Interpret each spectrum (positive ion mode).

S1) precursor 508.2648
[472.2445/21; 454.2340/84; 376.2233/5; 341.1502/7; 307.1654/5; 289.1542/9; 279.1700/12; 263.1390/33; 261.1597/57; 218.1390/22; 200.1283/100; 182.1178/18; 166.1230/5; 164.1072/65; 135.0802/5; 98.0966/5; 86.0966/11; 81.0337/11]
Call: Best ion formula, uncertain: C25H38N3O8+. The call may need more than this one scan. Estimated probability 0.51. Retention time: 2.6 min.
Peak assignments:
  m/z 81.0337 C5H5O+
  m/z 86.0966 C5H12N+
  m/z 98.0966 C6H12N+
  m/z 135.0802 C9H11O+
  m/z 164.1072 C10H14NO+
  m/z 166.1230 C10H16NO+
  m/z 182.1178 C10H16NO2+
  m/z 200.1283 C10H18NO3+
  m/z 218.1390 C10H20NO4+
  m/z 261.1597 C15H21N2O2+
  m/z 263.1390 C14H19N2O3+
  m/z 279.1700 C15H23N2O3+
  m/z 289.1542 C16H21N2O3+
  m/z 307.1654 C16H23N2O4+
  m/z 376.2233 C20H30N3O4+
  m/z 454.2340 C25H32N3O5+ (loss of 3 H2O)
  m/z 472.2445 C25H34N3O6+ (loss of 2 H2O)

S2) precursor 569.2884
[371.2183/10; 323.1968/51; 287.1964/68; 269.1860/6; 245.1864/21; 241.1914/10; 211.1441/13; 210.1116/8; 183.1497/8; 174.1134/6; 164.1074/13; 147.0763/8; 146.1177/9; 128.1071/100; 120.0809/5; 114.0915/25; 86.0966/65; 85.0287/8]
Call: Low-mass fragments fit 174.1134 C8H16NO3+, 164.1074 C10H14NO+, 147.0763 C5H11N2O3+, 120.0809 C8H10N+, 86.0966 C5H12N+, 85.0287 C4H5O2+. Possible markers: 86.0966 (leucine or isoleucine immonium). Retention time: 2.6 min.

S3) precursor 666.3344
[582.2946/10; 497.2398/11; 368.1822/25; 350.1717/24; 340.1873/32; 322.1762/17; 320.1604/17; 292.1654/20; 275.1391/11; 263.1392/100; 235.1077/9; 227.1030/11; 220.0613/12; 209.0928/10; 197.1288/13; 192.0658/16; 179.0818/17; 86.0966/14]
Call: Best ion formula, uncertain: C31H48N5O11+. This scan alone may not settle the call. Estimated probability 0.66. Retention time: 2.6 min.
Peak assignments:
  m/z 86.0966 C5H12N+
  m/z 179.0818 C9H11N2O2+
  m/z 192.0658 C10H10NO3+
  m/z 197.1288 C10H17N2O2+
  m/z 209.0928 C10H13N2O3+
  m/z 227.1030 C10H15N2O4+
  m/z 235.1077 C12H15N2O3+
  m/z 263.1392 C14H19N2O3+
  m/z 275.1391 C15H19N2O3+
  m/z 292.1654 C15H22N3O3+
  m/z 320.1604 C16H22N3O4+
  m/z 322.1762 C16H24N3O4+
  m/z 340.1873 C16H26N3O5+
  m/z 350.1717 C17H24N3O5+
  m/z 368.1822 C17H26N3O6+
  m/z 497.2398 C25H37O10+

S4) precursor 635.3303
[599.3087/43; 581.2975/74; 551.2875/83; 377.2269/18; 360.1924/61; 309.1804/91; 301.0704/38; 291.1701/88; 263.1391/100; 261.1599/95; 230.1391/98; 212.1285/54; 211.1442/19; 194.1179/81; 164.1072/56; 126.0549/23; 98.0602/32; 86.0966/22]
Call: Losses from the precursor: 2 H2O to 599.3087, 3 H2O to 581.2975. Low-mass fragments fit 86.0966 C5H12N+. Possible markers: 86.0966 (leucine or isoleucine immonium). Retention time: 2.6 min.

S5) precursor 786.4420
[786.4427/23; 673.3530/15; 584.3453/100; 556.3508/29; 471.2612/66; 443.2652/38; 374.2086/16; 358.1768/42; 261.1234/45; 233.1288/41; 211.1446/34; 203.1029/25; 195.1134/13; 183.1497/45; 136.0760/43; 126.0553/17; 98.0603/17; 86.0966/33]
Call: Best ion formula, uncertain: C39H60N7O10+. Estimated probability 0.58. Retention time: 2.6 min.
Peak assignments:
  m/z 86.0966 C5H12N+
  m/z 98.0603 C5H8NO+
  m/z 126.0553 C6H8NO2+
  m/z 136.0760 C8H10NO+
  m/z 183.1497 C10H19N2O+
  m/z 195.1134 C10H15N2O2+
  m/z 211.1446 C11H19N2O2+
  m/z 233.1288 C13H17N2O2+
  m/z 261.1234 C14H17N2O3+
  m/z 673.3530 C33H49N6O9+
  m/z 786.4427 precursor

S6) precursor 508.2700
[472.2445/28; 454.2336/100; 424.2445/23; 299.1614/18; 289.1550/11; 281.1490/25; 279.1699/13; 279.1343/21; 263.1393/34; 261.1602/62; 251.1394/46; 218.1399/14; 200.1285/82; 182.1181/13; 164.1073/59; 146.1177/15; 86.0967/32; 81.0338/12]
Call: Low-mass fragments fit 164.1073 C10H14NO+, 86.0967 C5H12N+, 81.0338 C5H5O+. Possible markers: 86.0967 (leucine or isoleucine immonium). Retention time: 2.7 min.

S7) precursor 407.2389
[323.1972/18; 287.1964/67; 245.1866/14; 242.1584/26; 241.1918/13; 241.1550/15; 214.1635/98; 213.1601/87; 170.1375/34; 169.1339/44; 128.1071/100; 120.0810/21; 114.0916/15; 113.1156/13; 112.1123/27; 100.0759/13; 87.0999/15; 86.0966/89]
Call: Losses from the precursor: C6H10O5 to 245.1866. Low-mass fragments fit 120.0810 C8H10N+, 114.0916 C6H12NO+, 112.1123 C7H14N+, 86.0966 C5H12N+. Possible markers: 120.0810 (phenylalanine immonium), 86.0966 (leucine or isoleucine immonium). Retention time: 2.7 min.

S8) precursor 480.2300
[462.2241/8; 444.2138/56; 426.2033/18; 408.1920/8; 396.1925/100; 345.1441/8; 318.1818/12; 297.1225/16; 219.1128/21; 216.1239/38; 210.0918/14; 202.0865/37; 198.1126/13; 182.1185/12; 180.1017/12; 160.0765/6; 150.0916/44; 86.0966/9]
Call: Low-mass fragments fit 86.0966 C5H12N+. Retention time: 2.7 min.

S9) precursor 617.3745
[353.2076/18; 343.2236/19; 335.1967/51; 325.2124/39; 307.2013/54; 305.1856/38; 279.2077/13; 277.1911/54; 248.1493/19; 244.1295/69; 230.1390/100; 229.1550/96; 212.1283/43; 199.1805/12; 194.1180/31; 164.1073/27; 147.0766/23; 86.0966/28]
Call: Low-mass fragments fit 164.1073 C10H14NO+, 147.0766 C5H11N2O3+, 86.0966 C5H12N+. Possible markers: 86.0966 (leucine or isoleucine immonium). Retention time: 2.7 min.

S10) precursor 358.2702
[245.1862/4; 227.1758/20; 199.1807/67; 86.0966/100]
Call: Likely formula C18H35N3O4 ([M+H]+, ion C18H36N3O4+). Estimated probability 0.99. Retention time: 2.7 min.
Structure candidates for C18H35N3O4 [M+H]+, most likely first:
  0.15 Leu-leu-leu, CC(C)CC(N)C(=O)NC(CC(C)C)C(=O)NC(CC(C)C)C(=O)O
  0.04 Ile-Ile-Ile, CCC(C)C(N)C(=O)NC(C(=O)NC(C(=O)O)C(C)CC)C(C)CC
  0.81 none of these
Peak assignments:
  m/z 86.0966 C5H12N+
  m/z 199.1807 C11H23N2O+
  m/z 227.1758 C12H23N2O2+
  m/z 245.1862 C12H25N2O3+

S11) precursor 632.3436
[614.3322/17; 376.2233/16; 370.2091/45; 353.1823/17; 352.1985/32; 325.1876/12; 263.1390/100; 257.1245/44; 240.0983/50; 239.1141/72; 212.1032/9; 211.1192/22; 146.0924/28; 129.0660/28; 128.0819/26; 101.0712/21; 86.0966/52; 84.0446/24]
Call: Likely formula C30H45N7O8 ([M+H]+, ion C30H46N7O8+). Class: Polypeptides. Estimated probability 0.83. Retention time: 2.7 min.
Peak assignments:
  m/z 84.0446 C4H6NO+
  m/z 86.0966 C5H12N+
  m/z 101.0712 C4H9N2O+
  m/z 128.0819 C5H10N3O+
  m/z 129.0660 C5H9N2O2+
  m/z 146.0924 C5H12N3O2+
  m/z 211.1192 C9H15N4O2+
  m/z 212.1032 C9H14N3O3+
  m/z 263.1390 C14H19N2O3+
  m/z 353.1823 C16H25N4O5+
  m/z 370.2091 C16H28N5O5+
  m/z 614.3322 C30H44N7O7+ (loss of H2O)

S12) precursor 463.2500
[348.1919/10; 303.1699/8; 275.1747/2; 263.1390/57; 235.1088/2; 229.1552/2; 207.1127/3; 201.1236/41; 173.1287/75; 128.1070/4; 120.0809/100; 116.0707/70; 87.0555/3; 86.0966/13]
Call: Low-mass fragments fit 120.0809 C8H10N+, 116.0707 C5H10NO2+, 86.0966 C5H12N+. Possible markers: 120.0809 (phenylalanine immonium). Retention time: 2.7 min.

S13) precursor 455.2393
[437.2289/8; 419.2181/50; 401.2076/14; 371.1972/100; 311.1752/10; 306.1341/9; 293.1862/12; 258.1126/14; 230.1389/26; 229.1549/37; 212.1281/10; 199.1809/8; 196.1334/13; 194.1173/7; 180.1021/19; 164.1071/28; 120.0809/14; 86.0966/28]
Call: Likely formula C22H34N2O8 ([M+H]+, ion C22H35N2O8+). Estimated probability 0.81. Retention time: 2.7 min.
Structure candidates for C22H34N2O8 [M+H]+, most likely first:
  0.11 COC(=O)C(Cc1ccccc1)NC(=O)C(CC(C)C)NCC(=O)C(O)C(O)C(O)CO (in silico)
  0.89 none of these
Peak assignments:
  m/z 86.0966 C5H12N+
  m/z 120.0809 C8H10N+
  m/z 164.1071 C10H14NO+
  m/z 180.1021 C10H14NO2+
  m/z 194.1173 C11H16NO2+
  m/z 196.1334 C11H18NO2+
  m/z 199.1809 C11H23N2O+
  m/z 212.1281 C11H18NO3+
  m/z 229.1549 C11H21N2O3+
  m/z 230.1389 C11H20NO4+
  m/z 293.1862 C16H25N2O3+
  m/z 306.1341 C16H20NO5+
  m/z 311.1752 C19H23N2O2+
  m/z 371.1972 C21H27N2O4+ (loss of CH8O4)
  m/z 401.2076 C22H29N2O5+ (loss of 3 H2O)
  m/z 419.2181 C22H31N2O6+ (loss of 2 H2O)
  m/z 437.2289 C22H33N2O7+ (loss of H2O)

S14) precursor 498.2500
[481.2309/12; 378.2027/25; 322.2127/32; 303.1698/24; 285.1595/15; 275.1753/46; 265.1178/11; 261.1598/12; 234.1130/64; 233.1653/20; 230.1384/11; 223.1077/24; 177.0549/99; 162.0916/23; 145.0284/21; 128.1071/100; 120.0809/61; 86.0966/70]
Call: Low-mass fragments fit 120.0809 C8H10N+, 86.0966 C5H12N+. Possible markers: 120.0809 (phenylalanine immonium), 86.0966 (leucine or isoleucine immonium). Retention time: 2.7 min.

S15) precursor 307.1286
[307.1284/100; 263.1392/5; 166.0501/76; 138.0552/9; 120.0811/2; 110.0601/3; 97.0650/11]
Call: Tentative formulas, best first: C15H19N2O5+ (score 0.81, explains 96%). Top candidate: [M+H]+ of C15H18N2O5. If C15H19N2O5+: fragment formulas: 263.1392 C14H19N2O3+, 166.0501 C8H8NO3+, 138.0552 C7H8NO2+, 110.0601 C6H8NO+, 97.0650 C6H9O+. Retention time: 2.7 min.

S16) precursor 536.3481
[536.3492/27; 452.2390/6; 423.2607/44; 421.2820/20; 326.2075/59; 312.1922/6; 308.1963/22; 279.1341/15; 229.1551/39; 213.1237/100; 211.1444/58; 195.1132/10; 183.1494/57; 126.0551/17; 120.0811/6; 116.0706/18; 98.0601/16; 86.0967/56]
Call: Low-mass fragments fit 120.0811 C8H10N+, 116.0706 C5H10NO2+, 86.0967 C5H12N+. Possible markers: 86.0967 (leucine or isoleucine immonium). Retention time: 2.7 min.

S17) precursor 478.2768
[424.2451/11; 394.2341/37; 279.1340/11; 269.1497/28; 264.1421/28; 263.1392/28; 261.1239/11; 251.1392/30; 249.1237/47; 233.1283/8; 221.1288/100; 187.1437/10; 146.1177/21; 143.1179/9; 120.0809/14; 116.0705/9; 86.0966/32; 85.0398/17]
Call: Losses from the precursor: 3 H2O to 424.2451. Low-mass fragments fit 120.0809 C8H10N+, 116.0705 C5H10NO2+, 86.0966 C5H12N+, 85.0398 C3H5N2O+. Possible markers: 86.0966 (leucine or isoleucine immonium). Retention time: 2.7 min.

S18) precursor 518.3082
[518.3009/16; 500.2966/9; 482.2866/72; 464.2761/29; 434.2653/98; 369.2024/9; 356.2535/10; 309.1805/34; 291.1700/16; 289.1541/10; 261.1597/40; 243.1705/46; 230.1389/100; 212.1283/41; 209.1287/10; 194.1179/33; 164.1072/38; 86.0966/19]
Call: Losses from the precursor: 2 H2O to 482.2866, 3 H2O to 464.2761, C6H10O5 to 356.2535. Low-mass fragments fit 86.0966 C5H12N+. Possible markers: 86.0966 (leucine or isoleucine immonium). Retention time: 2.7 min.

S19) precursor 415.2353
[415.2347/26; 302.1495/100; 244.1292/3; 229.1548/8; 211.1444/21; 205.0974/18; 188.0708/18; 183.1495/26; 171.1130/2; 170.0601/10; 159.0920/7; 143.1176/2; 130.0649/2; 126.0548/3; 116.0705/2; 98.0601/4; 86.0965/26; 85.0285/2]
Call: Tentatively CC(C)CC(N)C(=O)N1CCCC1C(=O)NC(Cc1c[nH]c2ccccc12)C(=O)O or a related isomer (C22H30N4O4, [M+H]+). Class: Carboxylic acids and derivatives. Estimated probability 0.52. Retention time: 2.7 min.
Structure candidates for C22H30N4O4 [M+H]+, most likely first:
  0.17 CC(C)CC(N)C(=O)N1CCCC1C(=O)NC(Cc1c[nH]c2ccccc12)C(=O)O
  0.83 none of these
Peak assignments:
  m/z 86.0965 C5H12N+
  m/z 159.0920 C10H11N2+
  m/z 170.0601 C11H8NO+
  m/z 183.1495 C10H19N2O+
  m/z 188.0708 C11H10NO2+
  m/z 205.0974 C11H13N2O2+
  m/z 211.1444 C11H19N2O2+
  m/z 229.1548 C11H21N2O3+
  m/z 302.1495 C16H20N3O3+
  m/z 415.2347 precursor

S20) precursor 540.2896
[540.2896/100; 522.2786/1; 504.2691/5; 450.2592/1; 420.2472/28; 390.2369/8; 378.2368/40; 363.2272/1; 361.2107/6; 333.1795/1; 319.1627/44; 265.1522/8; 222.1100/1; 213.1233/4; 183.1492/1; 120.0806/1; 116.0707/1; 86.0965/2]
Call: Best ion formula, uncertain: C24H43N3NaO9+. Estimated probability 0.51. Retention time: 2.8 min.
Peak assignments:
  m/z 86.0965 C5H12N+
  m/z 213.1233 C10H17N2O3+
  m/z 265.1522 C12H22N2NaO3+
  m/z 319.1627 C15H24N2NaO4+
  m/z 361.2107 C18H30N2NaO4+
  m/z 378.2368 C18H33N3NaO4+
  m/z 540.2896 precursor

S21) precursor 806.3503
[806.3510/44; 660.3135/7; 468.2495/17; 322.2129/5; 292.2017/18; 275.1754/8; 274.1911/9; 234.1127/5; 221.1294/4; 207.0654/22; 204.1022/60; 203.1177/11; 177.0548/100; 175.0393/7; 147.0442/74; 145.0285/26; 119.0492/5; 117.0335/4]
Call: Likely formula C42H51N3O13 ([M+H]+, ion C42H52N3O13+). This scan alone may not settle the call. Estimated probability 0.81. Retention time: 2.8 min.
Peak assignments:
  m/z 119.0492 C8H7O+
  m/z 145.0285 C9H5O2+
  m/z 147.0442 C9H7O2+
  m/z 175.0393 C10H7O3+
  m/z 177.0548 C10H9O3+
  m/z 203.1177 C12H15N2O+
  m/z 204.1022 C12H14NO2+
  m/z 207.0654 C11H11O4+
  m/z 234.1127 C13H16NO3+
  m/z 274.1911 C16H24N3O+
  m/z 275.1754 C16H23N2O2+
  m/z 292.2017 C16H26N3O2+
  m/z 322.2129 C17H28N3O3+
  m/z 468.2495 C26H34N3O5+
  m/z 806.3510 precursor

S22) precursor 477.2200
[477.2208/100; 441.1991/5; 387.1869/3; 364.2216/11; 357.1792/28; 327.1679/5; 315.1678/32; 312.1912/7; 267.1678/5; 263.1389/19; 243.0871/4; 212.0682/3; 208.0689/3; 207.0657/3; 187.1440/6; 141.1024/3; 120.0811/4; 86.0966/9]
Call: Losses from the precursor: 2 H2O to 441.1991, C6H10O5 to 315.1678. Low-mass fragments fit 120.0811 C8H10N+, 86.0966 C5H12N+. Possible markers: 86.0966 (leucine or isoleucine immonium). Tentative formulas, best first: C19H33N4O10+ (score 0.09, explains 100%). Retention time: 2.8 min.

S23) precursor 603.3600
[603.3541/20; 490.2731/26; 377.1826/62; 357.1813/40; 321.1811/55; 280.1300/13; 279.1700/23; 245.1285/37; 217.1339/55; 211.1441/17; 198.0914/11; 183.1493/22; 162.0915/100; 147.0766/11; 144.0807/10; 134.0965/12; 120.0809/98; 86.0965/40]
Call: Low-mass fragments fit 147.0766 C5H11N2O3+, 144.0807 C10H10N+, 134.0965 C9H12N+, 120.0809 C8H10N+, 86.0965 C5H12N+. Possible markers: 120.0809 (phenylalanine immonium), 86.0965 (leucine or isoleucine immonium). Retention time: 2.8 min.

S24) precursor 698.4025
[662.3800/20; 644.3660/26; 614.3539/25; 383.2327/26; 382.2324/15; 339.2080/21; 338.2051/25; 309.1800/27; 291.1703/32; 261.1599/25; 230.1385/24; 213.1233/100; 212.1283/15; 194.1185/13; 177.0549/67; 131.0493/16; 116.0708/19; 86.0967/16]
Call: Losses from the precursor: 2 H2O to 662.3800. Low-mass fragments fit 116.0708 C5H10NO2+, 86.0967 C5H12N+. Possible markers: 86.0967 (leucine or isoleucine immonium). Retention time: 2.8 min.

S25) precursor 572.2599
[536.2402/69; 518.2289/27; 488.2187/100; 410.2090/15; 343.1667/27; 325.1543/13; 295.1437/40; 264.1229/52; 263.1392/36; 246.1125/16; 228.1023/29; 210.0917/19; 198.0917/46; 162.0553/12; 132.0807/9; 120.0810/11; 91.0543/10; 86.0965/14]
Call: Likely formula C29H37N3O9 ([M+H]+, ion C29H38N3O9+). Estimated probability 0.82. Retention time: 2.8 min.
Peak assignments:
  m/z 86.0965 C5H12N+
  m/z 91.0543 C7H7+
  m/z 120.0810 C8H10N+
  m/z 132.0807 C9H10N+
  m/z 162.0553 C9H8NO2+
  m/z 198.0917 C13H12NO+
  m/z 210.0917 C14H12NO+
  m/z 228.1023 C14H14NO2+
  m/z 246.1125 C14H16NO3+
  m/z 263.1392 C14H19N2O3+
  m/z 264.1229 C14H18NO4+
  m/z 295.1437 C18H19N2O2+
  m/z 325.1543 C19H21N2O3+
  m/z 343.1667 C19H23N2O4+
  m/z 410.2090 C23H28N3O4+
  m/z 488.2187 C28H30N3O5+ (loss of CH8O4)
  m/z 518.2289 C29H32N3O6+ (loss of 3 H2O)
  m/z 536.2402 C29H34N3O7+ (loss of 2 H2O)

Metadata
Organism: Zea mays, Bacillus subtilis
Mass spectrometer: Q-Exactive
Preparation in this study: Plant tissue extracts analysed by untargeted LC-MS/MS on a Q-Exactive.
Time: time point T3
Material: seed
Data set: Corn Time Laps II
Keywords: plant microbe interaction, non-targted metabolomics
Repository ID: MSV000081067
